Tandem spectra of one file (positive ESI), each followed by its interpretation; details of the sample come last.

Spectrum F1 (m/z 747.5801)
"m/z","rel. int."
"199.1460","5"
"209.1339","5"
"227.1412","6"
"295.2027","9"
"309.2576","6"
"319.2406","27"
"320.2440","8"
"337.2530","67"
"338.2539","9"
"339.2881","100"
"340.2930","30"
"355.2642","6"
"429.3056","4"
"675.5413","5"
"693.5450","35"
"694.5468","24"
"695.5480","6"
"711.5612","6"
C45H79O8+; most likely C45H78O8 as [M+H]+. No structure assigned. Class: Steroids and steroid derivatives. Observed at 9.4 min.
Structure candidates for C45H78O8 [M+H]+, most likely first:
CCCCCCCCC=CCCCCCCCC(=O)OC(CO)COC(=O)CCC(C)C1CCC2C3C(O)CC4CC(O)CCC4(C)C3CC(O)C12C (in silico), p=0.12
CCCCCCCCC=CCCCCCCCC(=O)OCC(CO)OC(=O)CCC(C)C1CCC2C3C(O)CC4CC(O)CCC4(C)C3CC(O)C12C (in silico), p=0.08
not listed, p=0.80

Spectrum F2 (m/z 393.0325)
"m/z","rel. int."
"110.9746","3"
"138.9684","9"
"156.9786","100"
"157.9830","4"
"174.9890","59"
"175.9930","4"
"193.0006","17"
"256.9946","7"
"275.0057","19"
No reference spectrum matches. Ranked ion formulas (unconfirmed): C10H19O12P2+, score 0.19; C12H14N2O11P+, score 0.13; C13H14ClN2O10+, score 0.09. Observed at 0.3 min.

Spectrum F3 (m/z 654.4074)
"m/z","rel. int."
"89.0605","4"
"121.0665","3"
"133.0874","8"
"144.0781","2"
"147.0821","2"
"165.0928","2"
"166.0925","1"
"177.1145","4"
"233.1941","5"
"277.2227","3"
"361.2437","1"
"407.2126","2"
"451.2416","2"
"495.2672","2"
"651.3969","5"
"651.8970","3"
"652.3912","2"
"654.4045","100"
Best ion formula, uncertain: C31H60NO13+. The call may need more than this one scan. Observed at 6.5 min.

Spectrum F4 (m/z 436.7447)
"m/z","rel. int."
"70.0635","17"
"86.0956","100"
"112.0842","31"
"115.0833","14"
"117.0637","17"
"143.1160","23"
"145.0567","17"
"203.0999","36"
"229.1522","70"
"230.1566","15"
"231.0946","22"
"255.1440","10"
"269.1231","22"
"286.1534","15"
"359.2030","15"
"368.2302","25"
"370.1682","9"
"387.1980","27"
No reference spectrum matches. No formula scored well. Low-mass fragments fit 86.0956 C5H12N+, 70.0635 C4H8N+. Possible markers: 86.0956 (leucine or isoleucine immonium), 70.0635 (proline immonium). Observed at 2.8 min.

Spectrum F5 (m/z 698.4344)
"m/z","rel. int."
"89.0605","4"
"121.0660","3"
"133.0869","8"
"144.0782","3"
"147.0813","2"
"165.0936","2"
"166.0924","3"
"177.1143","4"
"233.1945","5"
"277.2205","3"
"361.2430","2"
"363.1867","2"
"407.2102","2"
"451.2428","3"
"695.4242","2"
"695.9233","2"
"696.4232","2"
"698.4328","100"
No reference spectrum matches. No formula scored well. Low-mass fragments fit 89.0605 C4H9O2+. Possible markers: 89.0605 (polyethylene glycol unit). Observed at 6.5 min.

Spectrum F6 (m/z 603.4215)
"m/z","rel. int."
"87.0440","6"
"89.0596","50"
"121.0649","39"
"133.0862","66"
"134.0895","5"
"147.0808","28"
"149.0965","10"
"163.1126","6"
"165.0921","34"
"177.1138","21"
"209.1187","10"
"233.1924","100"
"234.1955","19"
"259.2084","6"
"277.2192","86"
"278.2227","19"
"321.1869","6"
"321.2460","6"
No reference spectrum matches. No formula scored well. Low-mass fragments fit 89.0596 C4H9O2+, 87.0440 C4H7O2+. Possible markers: 89.0596 (polyethylene glycol unit). Observed at 6.6 min.

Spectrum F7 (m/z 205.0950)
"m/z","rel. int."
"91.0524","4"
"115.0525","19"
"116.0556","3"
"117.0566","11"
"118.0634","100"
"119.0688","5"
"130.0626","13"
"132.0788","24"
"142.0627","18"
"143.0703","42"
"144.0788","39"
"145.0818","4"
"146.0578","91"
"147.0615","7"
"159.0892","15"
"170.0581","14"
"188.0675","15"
[M+H]+ of C11H12N2O2, probably Tryptophan, NC(Cc1c[nH]c2ccccc12)C(=O)O. Observed at 0.9 min.
Structure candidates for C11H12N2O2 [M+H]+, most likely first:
Tryptophan, NC(Cc1c[nH]c2ccccc12)C(=O)O, p=0.72
not listed, p=0.28

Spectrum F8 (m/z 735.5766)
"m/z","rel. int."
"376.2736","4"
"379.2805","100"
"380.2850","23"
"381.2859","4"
Best ion formula, uncertain: C42H80NaO8+. A better scan would help confirm this. Observed at 7.9 min.

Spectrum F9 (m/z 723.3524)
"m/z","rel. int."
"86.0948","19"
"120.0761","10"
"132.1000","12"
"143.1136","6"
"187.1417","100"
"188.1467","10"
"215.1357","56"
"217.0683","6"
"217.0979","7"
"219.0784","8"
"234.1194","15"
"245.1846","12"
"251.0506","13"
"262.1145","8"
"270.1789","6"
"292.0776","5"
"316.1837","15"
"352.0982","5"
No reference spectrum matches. No formula scored well. Low-mass fragments fit 86.0948 C5H12N+. Possible markers: 86.0948 (leucine or isoleucine immonium). Observed at 3.8 min.

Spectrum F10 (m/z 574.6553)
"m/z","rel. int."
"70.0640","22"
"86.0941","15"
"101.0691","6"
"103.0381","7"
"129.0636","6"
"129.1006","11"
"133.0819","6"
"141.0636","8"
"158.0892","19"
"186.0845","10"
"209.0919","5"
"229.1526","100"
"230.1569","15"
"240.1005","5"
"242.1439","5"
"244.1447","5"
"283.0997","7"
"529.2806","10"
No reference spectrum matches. No formula scored well. Low-mass fragments fit 101.0691 C4H9N2O+, 86.0941 C5H12N+, 70.0640 C4H8N+. Possible markers: 86.0941 (leucine or isoleucine immonium), 70.0640 (proline immonium). Observed at 3.3 min.

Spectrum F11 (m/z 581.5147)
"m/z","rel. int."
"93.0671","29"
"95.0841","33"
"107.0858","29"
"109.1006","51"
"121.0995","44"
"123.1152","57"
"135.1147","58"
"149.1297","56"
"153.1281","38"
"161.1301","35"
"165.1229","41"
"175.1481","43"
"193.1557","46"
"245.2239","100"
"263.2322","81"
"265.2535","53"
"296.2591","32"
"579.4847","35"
Best ion formula, uncertain: C36H69O5+. A better scan would help confirm this. Observed at 9.9 min.
Structure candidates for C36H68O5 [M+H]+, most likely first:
12-(12-hydroxyoctadecanoyloxy)octadec-9-enoic acid, CCCCCCC(O)CCCCCCCCCCC(=O)OC(CC=CCCCCCCCC(=O)O)CCCCCC, p=0.10
[(Z,12R)-12-hydroxyoctadec-9-enoyl] 12-hydroxyoctadecanoate, CCCCCCC(O)CC=CCCCCCCCC(=O)OC(=O)CCCCCCCCCCC(O)CCCCCC, p=0.04
not listed, p=0.86

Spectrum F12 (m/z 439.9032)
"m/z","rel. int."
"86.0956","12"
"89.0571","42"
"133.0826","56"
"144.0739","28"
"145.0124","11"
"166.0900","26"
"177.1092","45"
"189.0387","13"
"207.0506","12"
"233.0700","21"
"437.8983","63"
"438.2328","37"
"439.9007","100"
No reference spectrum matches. No formula scored well. Low-mass fragments fit 144.0739 C5H10N3O2+, 89.0571 C4H9O2+, 86.0956 C5H12N+. Possible markers: 89.0571 (polyethylene glycol unit), 86.0956 (leucine or isoleucine immonium). Observed at 4.1 min.

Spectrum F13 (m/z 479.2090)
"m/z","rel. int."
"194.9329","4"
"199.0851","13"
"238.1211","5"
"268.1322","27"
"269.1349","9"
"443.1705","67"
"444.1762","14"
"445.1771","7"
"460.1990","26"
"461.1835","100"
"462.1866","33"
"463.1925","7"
Ion formula C28H32ClN2O3+; adduct and structure open. A better scan would help confirm this. Some main peaks are unassigned, so the spectrum may be mixed. Observed at 4.4 min.

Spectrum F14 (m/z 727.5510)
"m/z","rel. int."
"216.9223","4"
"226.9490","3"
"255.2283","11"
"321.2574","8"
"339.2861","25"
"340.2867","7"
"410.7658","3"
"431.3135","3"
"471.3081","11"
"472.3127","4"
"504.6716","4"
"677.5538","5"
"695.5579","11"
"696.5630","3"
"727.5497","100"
Best ion formula, uncertain: C44H75N2O6+. This ion alone may not settle the call. Observed at 9.9 min.

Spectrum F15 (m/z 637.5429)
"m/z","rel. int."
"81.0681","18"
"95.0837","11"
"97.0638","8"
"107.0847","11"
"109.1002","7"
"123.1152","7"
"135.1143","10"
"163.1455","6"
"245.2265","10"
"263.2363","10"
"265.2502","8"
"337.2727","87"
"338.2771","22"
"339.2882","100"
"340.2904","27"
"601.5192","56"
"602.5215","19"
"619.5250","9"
Best ion formula, uncertain: C39H73O6+. Observed at 10.1 min.

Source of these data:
Species: Homo sapiens
Instrument: maXis
Preparation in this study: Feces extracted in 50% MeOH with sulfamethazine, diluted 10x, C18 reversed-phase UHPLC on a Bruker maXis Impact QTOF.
Run details: extract: 50% methanol; clinical group: HIV infection with opioid and methamphetamine addiction; treatment: no buffer; method: C18 RP-UHPLC, Bruker maXis Impact; material: feces
Data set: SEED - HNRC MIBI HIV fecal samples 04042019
Tags: CMI, SEED, HIV, fecal, Human
Repository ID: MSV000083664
